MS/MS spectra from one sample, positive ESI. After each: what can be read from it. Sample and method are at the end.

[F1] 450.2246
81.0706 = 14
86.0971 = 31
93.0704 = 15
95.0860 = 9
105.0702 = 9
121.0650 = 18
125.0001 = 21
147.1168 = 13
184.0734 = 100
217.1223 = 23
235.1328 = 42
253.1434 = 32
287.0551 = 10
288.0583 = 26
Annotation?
Small ions: 147.1168 C11H15+, 121.0650 C8H9O+, 105.0702 C8H9+, 95.0860 C7H11+, 93.0704 C7H9+, 86.0971 C5H12N+. Formula candidates: C20H37NO8P+ 0.14. CE 27.5.

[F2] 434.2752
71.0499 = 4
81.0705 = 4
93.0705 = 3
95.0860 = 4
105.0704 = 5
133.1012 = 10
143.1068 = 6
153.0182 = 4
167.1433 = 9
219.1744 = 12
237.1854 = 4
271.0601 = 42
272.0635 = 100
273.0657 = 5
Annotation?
Ion C21H40NO8+, likely [M+NH4]+ of C21H36O8; structure open. Much of the strong signal is not assigned to this ion. CE 27.5.

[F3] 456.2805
55.0187 = 9 = C3H3O+
57.0343 = 16 = C3H5O+
61.0293 = 14 = C2H5O2+
69.0343 = 31 = C4H5O+
73.0292 = 70 = C3H5O2+
81.0342 = 7 = C5H5O+
85.0291 = 100 = C4H5O2+
97.0289 = 49 = C5H5O2+
109.0289 = 9 = C6H5O2+
115.0393 = 26 = C5H7O3+
127.0391 = 32 = C6H7O3+
133.0496 = 35 = C5H9O4+
145.0496 = 56 = C6H9O4+
163.0601 = 23 = C6H11O5+
Best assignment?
Tentatively CCCCCCCCOC1OC(COC2OC(C)C(O)C(O)C2O)C(O)C(O)C1O or a related isomer (C20H38O10, [M+NH4]+). Likely class: Fatty Acyls. CE 27.5.

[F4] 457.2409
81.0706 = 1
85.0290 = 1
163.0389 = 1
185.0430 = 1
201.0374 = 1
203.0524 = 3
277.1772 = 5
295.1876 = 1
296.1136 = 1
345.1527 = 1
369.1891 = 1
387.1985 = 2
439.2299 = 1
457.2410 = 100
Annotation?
Precursor loses C6H10O5 to 295.1876, C6H12O6 to 277.1772. Small ions: 85.0290 C4H5O2+. CE 27.5.

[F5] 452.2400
60.0816 = 17 = C3H10N+
69.0342 = 5 = C4H5O+
71.0737 = 5
81.0706 = 4 = C6H9+
85.0290 = 5 = C4H5O2+
86.0970 = 48 = C5H12N+
97.0290 = 3
104.1074 = 100 = C5H14NO+
115.0394 = 5 = C5H7O3+
125.0000 = 26 = C2H6O4P+
133.0495 = 5 = C5H9O4+
184.0733 = 81 = C5H15NO4P+
434.2300 = 7 = C20H37NO7P+
452.2406 = 36 = C20H39NO8P+ (precursor)
Identity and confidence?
Ion C20H39NO8P+, likely [M+H]+ of C20H38NO8P; structure open. Likely class: Glycerophospholipids. CE 27.5.

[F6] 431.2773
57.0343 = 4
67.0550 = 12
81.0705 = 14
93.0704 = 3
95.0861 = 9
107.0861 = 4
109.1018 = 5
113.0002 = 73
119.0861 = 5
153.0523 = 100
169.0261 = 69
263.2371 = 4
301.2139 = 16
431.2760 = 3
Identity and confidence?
Formula candidates: C24H40NaO5+ 0.59. The first would be C24H40O5 as [M+Na]+. If C24H40NaO5+: peaks explained: 301.2139 C18H30NaO2+, 263.2371 C18H31O+, 153.0523 C6H10NaO3+, 119.0861 C9H11+, 109.1018 C8H13+, 95.0861 C7H11+, 81.0705 C6H9+, 67.0550 C5H7+. CE 27.5.

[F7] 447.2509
55.0551 = 40 = C4H7+
57.0344 = 50 = C3H5O+
67.0551 = 56 = C5H7+
69.0707 = 38 = C5H9+
81.0706 = 58 = C6H9+
93.0705 = 33 = C7H9+
95.0861 = 43 = C7H11+
98.9847 = 54 = H4O4P+
113.0002 = 74 = CH6O4P+
136.9999 = 54 = C3H6O4P+
155.0104 = 37 = C3H8O5P+
311.2580 = 39 = C19H35O3+
335.2579 = 100 = C21H35O3+
447.2505 = 89 = C22H40O7P+ (precursor)
Which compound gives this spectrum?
Best ion formula, uncertain: C22H40O7P+. CE 27.5.
Candidates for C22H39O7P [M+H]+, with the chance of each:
17% CCC=CCC=CCC=CCCCCCCCC(=O)OCC(O)COP(=O)(O)OC (in silico)
83% other

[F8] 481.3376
67.0551 = 20 = C5H7+
69.0707 = 37 = C5H9+
81.0706 = 100 = C6H9+
83.0862 = 21 = C6H11+
95.0861 = 68 = C7H11+
99.0809 = 38 = C6H11O+
107.0860 = 20 = C8H11+
109.1015 = 52 = C8H13+
123.1170 = 36 = C9H15+
137.0598 = 59 = C8H9O2+
137.1325 = 24 = C10H17+
247.2424 = 22 = C18H31+
265.2524 = 47
283.2629 = 80 = C18H35O2+
Best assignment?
Ion C24H49O9+, likely [M+H]+ of C24H48O9; structure open. Likely class: Fatty Acyls. CE 27.5.

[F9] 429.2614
81.0706 = 4 = C6H9+
83.0863 = 2
95.0859 = 5 = C7H11+
107.0863 = 2
153.0521 = 30 = C6H10NaO3+
154.0856 = 2
165.0908 = 3
265.2278 = 3
299.1982 = 100 = C18H28NaO2+
300.2007 = 3
320.7505 = 3
355.1190 = 2
383.2189 = 7 = C22H32NaO4+
429.2589 = 9 = C24H38NaO5+ (precursor)
What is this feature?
Ion C24H38NaO5+, likely [M+Na]+ of C24H38O5; structure open. CE 27.5.

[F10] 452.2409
60.0816 = 7 = C3H10N+
71.0737 = 3
86.0970 = 32 = C5H12N+
98.9846 = 3
104.1074 = 3
125.0000 = 22 = C2H6O4P+
184.0733 = 100 = C5H15NO4P+
185.0770 = 1
434.2295 = 1
452.2408 = 5 = C20H39NO8P+ (precursor)
What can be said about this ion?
Tentatively the lipid LPC 12:2;O (C20H38NO8P, [M+H]+). CE 27.5.

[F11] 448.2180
93.0705 = 7 = C7H9+
105.0702 = 9 = C8H9+
119.0858 = 24 = C9H11+
121.0650 = 6 = C8H9O+
145.1012 = 11 = C11H13+
159.1169 = 6 = C12H15+
163.1118 = 13 = C11H15O+
173.0962 = 10 = C12H13O+
187.1119 = 9 = C13H15O+
205.1226 = 6 = C13H17O2+
215.1067 = 12 = C14H15O2+
233.1171 = 22 = C14H17O3+
251.1279 = 19 = C14H19O4+
287.0549 = 100
Identity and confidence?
Ion C20H34NO10+, likely [M+NH4]+ of C20H30O10; structure open. CE 27.5.
Candidates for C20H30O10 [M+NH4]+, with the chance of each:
44% CC(C=CC(=O)O)=CC=CCC(OC1OC(CO)C(O)C(O)C1O)C(C)CC(=O)O
56% other

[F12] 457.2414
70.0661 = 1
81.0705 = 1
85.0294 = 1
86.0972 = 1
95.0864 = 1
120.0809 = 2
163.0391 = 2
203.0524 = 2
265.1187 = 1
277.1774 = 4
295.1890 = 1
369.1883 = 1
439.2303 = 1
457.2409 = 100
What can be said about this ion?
Precursor loses C6H10O5 to 295.1890, C6H12O6 to 277.1774. Small ions: 120.0809 C8H10N+, 81.0705 C6H9+. CE 27.5.

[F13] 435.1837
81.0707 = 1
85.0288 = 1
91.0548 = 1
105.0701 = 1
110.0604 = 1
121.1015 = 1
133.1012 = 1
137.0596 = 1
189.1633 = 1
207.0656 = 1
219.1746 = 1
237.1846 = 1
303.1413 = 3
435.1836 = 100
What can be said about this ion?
Precursor loses C5H8O4 to 303.1413. Small ions: 133.1012 C10H13+, 121.1015 C9H13+, 110.0604 C6H8NO+, 105.0701 C8H9+, 91.0548 C7H7+, 85.0288 C4H5O2+. CE 27.5.

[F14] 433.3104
55.0551 = 20 = C4H7+
59.0500 = 36 = C3H7O+
85.0655 = 72 = C5H9O+
91.0549 = 34 = C7H7+
93.0704 = 28 = C7H9+
105.0704 = 29 = C8H9+
113.0001 = 19
119.0859 = 49 = C9H11+
121.1015 = 19 = C9H13+
143.0857 = 20 = C11H11+
145.1013 = 28 = C11H13+
151.1120 = 25 = C10H15O+
157.1012 = 21 = C12H13+
271.0601 = 100
Best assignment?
Best ion formula, uncertain: C30H41O2+. Likely class: Prenol lipids. CE 27.5.
Candidates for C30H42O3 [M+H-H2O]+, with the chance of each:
6% CC(C=CC=C(C)C=CC1=C(C)CC(O)CC1(C)C)=CC=CC=C(C)C=CC(=O)C(C)(C)O
5% CC(C=CC=C(C)C=CC12OC1(C)CC(O)CC2(C)C)=CC=CC=C(C)C=CC=C(C)CO (in silico)
89% other

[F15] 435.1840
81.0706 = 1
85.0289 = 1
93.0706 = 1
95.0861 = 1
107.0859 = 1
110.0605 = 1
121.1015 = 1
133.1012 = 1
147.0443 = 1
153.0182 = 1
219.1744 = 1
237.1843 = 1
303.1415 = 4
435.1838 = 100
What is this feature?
Precursor loses C5H8O4 to 303.1415. Small ions: 153.0182 C7H5O4+, 133.1012 C10H13+, 121.1015 C9H13+, 110.0605 C6H8NO+, 107.0859 C8H11+, 95.0861 C7H11+, 93.0706 C7H9+, 85.0289 C4H5O2+. CE 27.5.

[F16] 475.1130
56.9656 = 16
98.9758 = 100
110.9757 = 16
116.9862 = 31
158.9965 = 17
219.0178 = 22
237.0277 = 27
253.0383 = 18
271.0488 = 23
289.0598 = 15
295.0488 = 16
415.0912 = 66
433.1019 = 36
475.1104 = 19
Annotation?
Likely calcium adduct ion: CaC18H27O12+. CE 27.5.

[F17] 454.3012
57.0708 = 68 = C4H9+
71.0863 = 38 = C5H11+
81.0706 = 22 = C6H9+
83.0863 = 13 = C6H11+
85.0290 = 20 = C4H5O2+
85.1019 = 28 = C6H13+
95.0860 = 36 = C7H11+
97.0290 = 42 = C5H5O2+
109.1016 = 27 = C8H13+
127.0390 = 21 = C6H7O3+
183.1744 = 100 = C12H23O+
327.2163 = 43 = C18H31O5+
334.2076 = 15
345.2267 = 61
What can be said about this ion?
Likely the lipid MGMG 12:0 (C21H40O9, [M+NH4]+). CE 27.5.

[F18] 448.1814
69.0342 = 24 = C4H5O+
71.0499 = 21 = C4H7O+
85.0291 = 46 = C4H5O2+
95.0496 = 33 = C6H7O+
117.0702 = 26 = C9H9+
123.0440 = 22 = C7H7O2+
145.0646 = 41 = C10H9O+
163.0755 = 31 = C10H11O2+
173.0597 = 30 = C11H9O2+
191.0703 = 52 = C11H11O3+
219.0651 = 48 = C12H11O4+
237.0758 = 76 = C12H13O5+
269.1019 = 27 = C13H17O6+
287.0550 = 100
Best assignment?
Ion C19H30NO11+, likely [M+NH4]+ of C19H26O11; structure open. CE 27.5.
Candidates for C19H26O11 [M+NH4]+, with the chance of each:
19% C=CC1C(OC2OC(CO)C(O)C(O)C2O)OC=C(C(=O)OC)C1C=CCC(=O)O (in silico)
3% C=CC1C(OC2OC(CO)C(O)C(O)C2O)OC=C(C(=O)O)C1C=CCC(=O)OC (in silico)
78% other

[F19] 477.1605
69.0343 = 1
81.0342 = 2
85.0290 = 2
89.0391 = 5 = C7H5+
107.0495 = 1
117.0338 = 7 = C8H5O+
135.0442 = 13 = C8H7O2+
145.0285 = 11 = C9H5O2+
163.0390 = 100 = C9H7O3+
164.0425 = 2
181.0495 = 3
307.0818 = 2
325.0918 = 4 = C15H17O8+
What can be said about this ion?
Tentatively O=C(C=Cc1ccc(O)c(O)c1)OCC1OC(OCC(O)C(O)C(O)CO)C(O)C(O)C1O or a related isomer (C20H28O13, [M+H]+). Likely class: Fatty Acyls. CE 27.5.
Candidates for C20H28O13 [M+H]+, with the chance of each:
65% O=C(C=Cc1ccc(O)c(O)c1)OCC1OC(OCC(O)C(O)C(O)CO)C(O)C(O)C1O
35% other

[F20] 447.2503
55.0551 = 36 = C4H7+
57.0344 = 47 = C3H5O+
67.0550 = 39 = C5H7+
69.0706 = 41 = C5H9+
81.0705 = 44 = C6H9+
83.0861 = 25 = C6H11+
95.0860 = 30 = C7H11+
98.9846 = 59 = H4O4P+
113.0001 = 57 = CH6O4P+
136.9998 = 61 = C3H6O4P+
155.0103 = 44 = C3H8O5P+
311.2576 = 44
335.2577 = 69 = C21H35O3+
447.2504 = 100 = C22H40O7P+ (precursor)
What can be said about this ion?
Tentatively the lipid LPG 16:1 (C22H43O9P, [M+H-2H2O]+). CE 27.5.

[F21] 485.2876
55.0551 = 4 = C4H7+
57.0344 = 9 = C3H5O+
57.0707 = 24 = C4H9+
67.0551 = 5 = C5H7+
69.0707 = 5 = C5H9+
71.0863 = 18 = C5H11+
81.0705 = 8 = C6H9+
83.0862 = 5 = C6H11+
85.1018 = 10 = C6H13+
95.0860 = 9 = C7H11+
98.9847 = 4
109.1016 = 4
313.2734 = 100 = C19H37O3+
314.2766 = 3
Which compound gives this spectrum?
Tentatively the lipid LPG 16:0 (C22H45O9P, [M+H]+). CE 27.5.

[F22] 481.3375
55.0551 = 28 = C4H7+
67.0550 = 30 = C5H7+
69.0707 = 59 = C5H9+
81.0706 = 100 = C6H9+
83.0861 = 30 = C6H11+
95.0860 = 94 = C7H11+
107.0859 = 31 = C8H11+
109.1015 = 75 = C8H13+
123.1170 = 39 = C9H15+
137.0597 = 37 = C8H9O2+
137.1325 = 30 = C10H17+
247.2420 = 40 = C18H31+
265.2526 = 54
283.2629 = 50 = C18H35O2+
What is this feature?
Ion C24H49O9+, likely [M+H]+ of C24H48O9; structure open. Likely class: Fatty Acyls. CE 27.5.

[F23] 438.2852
55.0552 = 30 = C4H7+
81.0705 = 23 = C6H9+
97.1016 = 35 = C7H13+
105.0704 = 41 = C8H9+
117.0700 = 22 = C9H9+
125.0964 = 29 = C8H13O+
131.0856 = 29 = C10H11+
149.0231 = 59 = C8H5O3+
189.1125 = 26 = C9H17O4+
193.0495 = 100 = C10H9O4+
215.1437 = 28 = C15H19O+
367.2270 = 76 = C24H31O3+
385.2350 = 35
403.2465 = 44
Annotation?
Best ion formula, uncertain: C24H40NO6+. CE 27.5.

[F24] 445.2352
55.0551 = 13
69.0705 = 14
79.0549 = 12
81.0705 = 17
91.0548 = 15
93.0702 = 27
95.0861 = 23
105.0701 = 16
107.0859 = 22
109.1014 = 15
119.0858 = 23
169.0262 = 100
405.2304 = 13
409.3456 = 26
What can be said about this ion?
Small ions: 119.0858 C9H11+, 109.1014 C8H13+, 107.0859 C8H11+, 105.0701 C8H9+, 95.0861 C7H11+, 93.0702 C7H9+, 91.0548 C7H7+, 81.0705 C6H9+. CE 27.5.

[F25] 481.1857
94.0418 = 3
122.0365 = 8
137.0597 = 100 = C8H9O2+
161.0598 = 4 = C10H9O2+
169.1222 = 4 = C10H17O2+
194.0728 = 5
222.0674 = 3
237.0906 = 4
265.0859 = 11 = C17H13O3+
285.1122 = 7 = C17H17O4+
287.1388 = 3
297.1120 = 14 = C18H17O4+
315.1226 = 16 = C18H19O5+
319.1650 = 8
What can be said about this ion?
Best ion formula, uncertain: C27H29O8+. CE 27.5.

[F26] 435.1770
108.0813 = 22 = C7H10N+
136.0757 = 54 = C8H10NO+
255.1130 = 16 = C15H15N2O2+
259.1079 = 42 = C14H15N2O3+
271.0598 = 15 = C15H11O5+
273.0653 = 25
280.0840 = 15
283.1077 = 16 = C16H15N2O3+
311.1021 = 56
315.1334 = 19
339.0978 = 39 = C18H15N2O5+
343.1287 = 29 = C18H19N2O5+
371.1235 = 100 = C19H19N2O6+
403.1498 = 72 = C20H23N2O7+
Best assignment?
Ion C21H27N2O8+, likely [M+H]+ of C21H26N2O8; structure open. CE 27.5.

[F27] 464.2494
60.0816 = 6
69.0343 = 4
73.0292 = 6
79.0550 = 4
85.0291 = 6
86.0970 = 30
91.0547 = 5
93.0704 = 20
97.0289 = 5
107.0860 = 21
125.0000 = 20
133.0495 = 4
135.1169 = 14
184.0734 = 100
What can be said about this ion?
Small ions: 135.1169 C10H15+, 107.0860 C8H11+, 97.0289 C5H5O2+, 93.0704 C7H9+, 91.0547 C7H7+, 86.0970 C5H12N+, 85.0291 C4H5O2+. CE 27.5.

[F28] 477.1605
69.0342 = 1
79.0550 = 1
81.0343 = 2
85.0290 = 1
89.0392 = 4 = C7H5+
107.0496 = 1
117.0338 = 7 = C8H5O+
135.0441 = 12 = C8H7O2+
145.0285 = 11 = C9H5O2+
163.0390 = 100 = C9H7O3+
164.0421 = 2
181.0494 = 2
307.0817 = 2
325.0918 = 5 = C15H17O8+
What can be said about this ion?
Tentatively O=C(C=Cc1ccc(O)c(O)c1)OCC1OC(OCC(O)C(O)C(O)CO)C(O)C(O)C1O or a related isomer (C20H28O13, [M+H]+). Likely class: Fatty Acyls. CE 27.5.
Candidates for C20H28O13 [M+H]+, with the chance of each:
65% O=C(C=Cc1ccc(O)c(O)c1)OCC1OC(OCC(O)C(O)C(O)CO)C(O)C(O)C1O
35% other

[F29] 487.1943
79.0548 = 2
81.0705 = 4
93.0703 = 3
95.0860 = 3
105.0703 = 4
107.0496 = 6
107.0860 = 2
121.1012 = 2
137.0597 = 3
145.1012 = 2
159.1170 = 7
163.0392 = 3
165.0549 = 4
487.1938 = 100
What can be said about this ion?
Small ions: 159.1170 C12H15+, 145.1012 C11H13+, 121.1012 C9H13+, 107.0860 C8H11+, 107.0496 C7H7O+, 105.0703 C8H9+, 95.0860 C7H11+, 93.0703 C7H9+, 81.0705 C6H9+, 79.0548 C6H7+. CE 27.5.
